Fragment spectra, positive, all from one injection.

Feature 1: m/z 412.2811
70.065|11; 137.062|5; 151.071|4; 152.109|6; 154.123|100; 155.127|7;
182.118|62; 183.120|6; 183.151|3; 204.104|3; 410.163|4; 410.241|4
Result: Best ion formula, uncertain: C21H38N3O5+. Observed at 306 s.
Annotated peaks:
70.065 C4H8N+
154.123 C9H16NO+
182.118 C10H16NO2+
Structure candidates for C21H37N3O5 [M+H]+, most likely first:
CC(O)C(CCC1(C(N)=O)CCCN1C(=O)OC(C)(C)C)C(=O)NCC1CCC1: 10%
something else: 90%

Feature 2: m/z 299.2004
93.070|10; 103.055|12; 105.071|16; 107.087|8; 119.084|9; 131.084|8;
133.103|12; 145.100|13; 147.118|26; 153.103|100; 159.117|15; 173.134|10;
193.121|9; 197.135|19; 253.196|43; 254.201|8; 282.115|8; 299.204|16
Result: The ion is C20H27O2+. Much of the strong signal is not assigned to this ion. Observed at 301 s.

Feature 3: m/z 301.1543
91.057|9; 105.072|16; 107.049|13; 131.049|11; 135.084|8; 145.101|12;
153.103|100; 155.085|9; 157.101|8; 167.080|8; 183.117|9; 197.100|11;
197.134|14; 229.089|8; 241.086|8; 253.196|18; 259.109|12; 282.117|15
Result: By mass alone: 157.101 C12H13+, 155.085 C12H11+, 145.101 C11H13+, 107.049 C7H7O+. Observed at 302 s.

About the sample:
Source given for the study: food metagenome
Acquired on: maXis
This injection: extract: ethanol; method: C18 RP-UHPLC, Bruker maXis Impact Q-TOF, positive mode LC-MS/MS; material: food and beverage
Dataset: Global Foodomics dataset 3500
Tags: food
Accession: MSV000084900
